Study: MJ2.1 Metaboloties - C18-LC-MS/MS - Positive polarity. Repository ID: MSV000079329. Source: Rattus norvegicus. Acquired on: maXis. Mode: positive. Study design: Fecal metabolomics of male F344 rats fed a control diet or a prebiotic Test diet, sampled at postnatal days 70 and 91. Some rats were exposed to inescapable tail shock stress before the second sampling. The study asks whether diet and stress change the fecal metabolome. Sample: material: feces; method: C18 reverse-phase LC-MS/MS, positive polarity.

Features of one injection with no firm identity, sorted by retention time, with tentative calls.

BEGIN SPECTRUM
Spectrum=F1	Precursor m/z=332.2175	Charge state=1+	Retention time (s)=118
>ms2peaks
56.0499 3
72.0810 15 C4H10N+
74.0601 7 C3H8NO+
86.0965 5 C5H12N+
101.0710 14 C4H9N2O+
128.1069 6 C7H14NO+
129.1022 6 C6H13N2O+
173.1285 100 C8H17N2O2+
174.1311 4
201.1232 22 C9H17N2O3+
END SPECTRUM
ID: Ion C15H30N3O5+, likely [M+H]+ of C15H29N3O5; structure open. Class: Carboxylic acids and derivatives.
Chance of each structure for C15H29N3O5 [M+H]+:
- 21% Thr-Val-Leu, CC(C)CC(NC(=O)C(NC(=O)C(N)C(C)O)C(C)C)C(=O)O
- 9% Thr-Val-Ile, CCC(C)C(NC(=O)C(NC(=O)C(N)C(C)O)C(C)C)C(=O)O
- 70% something else

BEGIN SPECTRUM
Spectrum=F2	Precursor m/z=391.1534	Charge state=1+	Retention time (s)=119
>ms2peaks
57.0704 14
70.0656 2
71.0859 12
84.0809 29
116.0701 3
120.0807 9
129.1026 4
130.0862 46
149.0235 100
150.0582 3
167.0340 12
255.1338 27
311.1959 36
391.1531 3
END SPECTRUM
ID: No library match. Formula candidates: C16H27N2O7S+ (93% of fragment height). Precursor loses SO3 to 311.1959. Small ions: 130.0862 C6H12NO2+, 120.0807 C8H10N+, 84.0809 C5H10N+, 71.0859 C5H11+, 57.0704 C4H9+. Possible markers: 84.0809 (lysine or pipecolate immonium).

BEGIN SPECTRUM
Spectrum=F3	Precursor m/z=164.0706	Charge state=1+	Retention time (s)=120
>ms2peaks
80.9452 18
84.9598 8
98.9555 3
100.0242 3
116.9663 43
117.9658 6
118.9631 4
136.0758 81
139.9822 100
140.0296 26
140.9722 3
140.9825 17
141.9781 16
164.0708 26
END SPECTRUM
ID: Ion formula probably C9H10NO2+. This spectrum alone may not be enough to confirm it. Some main peaks are unassigned, so the spectrum may be mixed.

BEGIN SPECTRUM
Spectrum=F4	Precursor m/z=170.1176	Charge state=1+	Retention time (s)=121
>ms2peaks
72.0447 59 C3H6NO+ loss of C6H10O
81.0700 17 C6H9+ loss of C3H7NO2
85.0649 49 C5H9O+ loss of C4H7NO
88.9526 88
89.0709 89
95.0853 64 C7H11+ loss of C2H5NO2
110.0601 100 C6H8NO+ loss of C3H8O
110.0964 22 C7H12N+ loss of C2H4O2
123.0806 20 C8H11O+ loss of CH5NO
138.0915 71 C8H12NO+ loss of CH4O
140.1069 32 C8H14NO+ loss of CH2O
146.9816 41
148.0184 41
170.1175 61 precursor
END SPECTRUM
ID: Ion formula probably C9H16NO2+.

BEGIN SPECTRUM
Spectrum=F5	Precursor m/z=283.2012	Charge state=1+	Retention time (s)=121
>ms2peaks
70.0651 2 C4H8N+
86.0965 3 C5H12N+
97.0758 8 C5H9N2+
105.0986 2
105.9468 2
133.0871 2
183.1490 10 C10H19N2O+
197.1273 3
218.0862 2
283.2011 100 precursor
END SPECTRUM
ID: Ion C15H27N2O3+, likely [M+H]+ of C15H26N2O3; structure open.
Chance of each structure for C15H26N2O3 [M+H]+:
- 10% CC(C)C1COC(C2CCCN2C(=O)OC(C)(C)C)=N1
- 3% CC1CC1(C)NC(=O)C1CCCN1C(=O)OC(C)(C)C
- 87% something else

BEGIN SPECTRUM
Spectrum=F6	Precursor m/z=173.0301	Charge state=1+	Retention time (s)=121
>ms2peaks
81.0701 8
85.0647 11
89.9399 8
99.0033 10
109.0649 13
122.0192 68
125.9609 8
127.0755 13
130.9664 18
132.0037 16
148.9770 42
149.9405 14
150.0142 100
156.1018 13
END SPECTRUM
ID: Likely inorganic or metal-containing ion. A better scan would help confirm this.

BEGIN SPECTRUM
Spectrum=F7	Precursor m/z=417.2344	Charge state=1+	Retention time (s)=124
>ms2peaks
72.0810 33 C4H10N+
84.0445 7 C4H6NO+
86.0965 100 C5H12N+
102.0547 13 C4H8NO2+
132.1021 7 C6H14NO2+
159.0761 13 C6H11N2O3+
164.0709 12 C9H10NO2+
184.0242 6 C7H6NO5+
187.0716 9 C7H11N2O4+
242.9230 7
295.1758 7
END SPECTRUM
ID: Ion C18H33N4O7+, likely [M+H]+ of C18H32N4O7; structure open. A better scan would help confirm this.

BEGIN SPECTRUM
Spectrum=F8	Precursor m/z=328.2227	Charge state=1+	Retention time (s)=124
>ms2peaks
58.0797 2
70.0654 21 C4H8N+
72.0810 42 C4H10N+
86.0965 61 C5H12N+
97.9531 3
116.0706 100 C5H10NO2+
120.0808 80 C8H10N+
136.0762 5 C8H10NO+
165.0553 5 C9H9O3+
182.0819 4
185.1650 45 C10H21N2O+
213.1595 18 C11H21N2O2+
229.1559 3
END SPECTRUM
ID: Tentatively Leu-Val-Pro, CC(C)CC(N)C(=O)NC(C(=O)N1CCCC1C(=O)O)C(C)C or a related isomer (C16H29N3O4, [M+H]+). Class: Carboxylic acids and derivatives.
Chance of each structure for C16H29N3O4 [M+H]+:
- 15% Val-Ile-Pro, CCC(C)C(NC(=O)C(N)C(C)C)C(=O)N1CCCC1C(=O)O
- 14% Val-Leu-Pro, CC(C)CC(NC(=O)C(N)C(C)C)C(=O)N1CCCC1C(=O)O
- 8% Leu-Val-Pro, CC(C)CC(N)C(=O)NC(C(=O)N1CCCC1C(=O)O)C(C)C
- 5% Ile-Val-Pro, CCC(C)C(N)C(=O)NC(C(=O)N1CCCC1C(=O)O)C(C)C
- 58% something else

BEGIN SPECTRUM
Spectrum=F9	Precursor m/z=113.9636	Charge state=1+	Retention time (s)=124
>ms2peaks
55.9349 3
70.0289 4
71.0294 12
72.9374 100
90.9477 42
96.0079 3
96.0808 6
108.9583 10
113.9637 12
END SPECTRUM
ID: Probably not a sample metabolite as such: iron adduct ion, FeC2H4NO+.

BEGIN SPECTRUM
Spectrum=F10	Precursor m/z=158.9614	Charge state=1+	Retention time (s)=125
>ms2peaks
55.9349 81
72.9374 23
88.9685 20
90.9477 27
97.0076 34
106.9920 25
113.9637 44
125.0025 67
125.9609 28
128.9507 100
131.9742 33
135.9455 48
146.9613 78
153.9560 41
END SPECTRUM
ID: Likely inorganic or metal-containing ion.

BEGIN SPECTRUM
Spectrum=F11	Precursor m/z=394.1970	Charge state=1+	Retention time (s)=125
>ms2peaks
53.9773 3
72.0810 4
84.0445 5 C4H6NO+
84.9920 3
86.0965 100 C5H12N+
120.0807 88 C8H10N+
121.0845 4
233.1652 40 C14H21N2O+
261.1603 8 C15H21N2O2+
281.1128 7 C13H17N2O5+
END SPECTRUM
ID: Tentatively Ile-Phe-Asp, CCC(C)C(N)C(=O)NC(Cc1ccccc1)C(=O)NC(CC(=O)O)C(=O)O or a related isomer (C19H27N3O6, [M+H]+). Class: Carboxylic acids and derivatives.
Chance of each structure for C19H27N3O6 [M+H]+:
- 51% Ile-Phe-Asp, CCC(C)C(N)C(=O)NC(Cc1ccccc1)C(=O)NC(CC(=O)O)C(=O)O
- 9% Leu-Phe-Asp, CC(C)CC(N)C(=O)NC(Cc1ccccc1)C(=O)NC(CC(=O)O)C(=O)O
- 40% something else

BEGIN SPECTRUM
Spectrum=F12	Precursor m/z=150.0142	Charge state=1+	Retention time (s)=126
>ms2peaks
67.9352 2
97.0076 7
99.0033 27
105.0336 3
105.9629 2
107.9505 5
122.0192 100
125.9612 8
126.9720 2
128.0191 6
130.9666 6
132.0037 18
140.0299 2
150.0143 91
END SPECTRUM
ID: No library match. Formula: undetermined. Precursor loses H2O to 132.0037, CO to 122.0192.

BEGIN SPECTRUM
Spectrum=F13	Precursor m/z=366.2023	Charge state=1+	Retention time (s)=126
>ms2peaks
70.0653 4 C4H8N+
72.0810 7 C4H10N+
84.0813 7 C5H10N+
86.0965 100 C5H12N+
90.9771 5
93.0697 7 C7H9+
94.0303 5
120.0443 28 C7H6NO+
120.0800 7 C8H10N+
135.1174 5 C10H15+
150.1010 6
157.1337 81 C8H17N2O+
182.0814 24 C9H12NO3+
185.1281 23 C9H17N2O2+
END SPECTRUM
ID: Tentatively Ala-Ile-Tyr, CCC(C)C(NC(=O)C(C)N)C(=O)NC(Cc1ccc(O)cc1)C(=O)O or a related isomer (C18H27N3O5, [M+H]+). Class: Polypeptides.
Chance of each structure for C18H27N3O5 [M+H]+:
- 17% Ile-Ala-Tyr, CCC(C)C(N)C(=O)NC(C)C(=O)NC(Cc1ccc(O)cc1)C(=O)O
- 10% Ala-Ile-Tyr, CCC(C)C(NC(=O)C(C)N)C(=O)NC(Cc1ccc(O)cc1)C(=O)O
- 6% Leu-Ala-Tyr, CC(C)CC(N)C(=O)NC(C)C(=O)NC(Cc1ccc(O)cc1)C(=O)O
- 67% something else

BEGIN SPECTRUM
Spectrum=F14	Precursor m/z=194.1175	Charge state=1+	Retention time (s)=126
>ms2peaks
58.0656 17 C3H8N+
107.0492 4 C7H7O+ loss of C4H9NO
109.9589 1
135.0441 63 C8H7O2+ loss of C3H9N
146.9596 1
149.0601 1
176.9713 1
194.1176 100 precursor
END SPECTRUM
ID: Tentatively (4-carboxyphenyl)methyl-trimethylazanium, C[N+](C)(C)Cc1ccc(C(=O)O)cc1 (C11H16NO2, [M]+).
Chance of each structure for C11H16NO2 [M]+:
- 58% (4-carboxyphenyl)methyl-trimethylazanium, C[N+](C)(C)Cc1ccc(C(=O)O)cc1
- 6% (3-carboxyphenyl)methyl-trimethylazanium, C[N+](C)(C)Cc1cccc(C(=O)O)c1
- 36% something else

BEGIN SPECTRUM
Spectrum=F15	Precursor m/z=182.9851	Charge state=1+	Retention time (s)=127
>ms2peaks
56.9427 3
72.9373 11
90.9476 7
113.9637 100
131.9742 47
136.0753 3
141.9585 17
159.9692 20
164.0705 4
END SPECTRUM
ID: Likely inorganic or metal-containing ion.
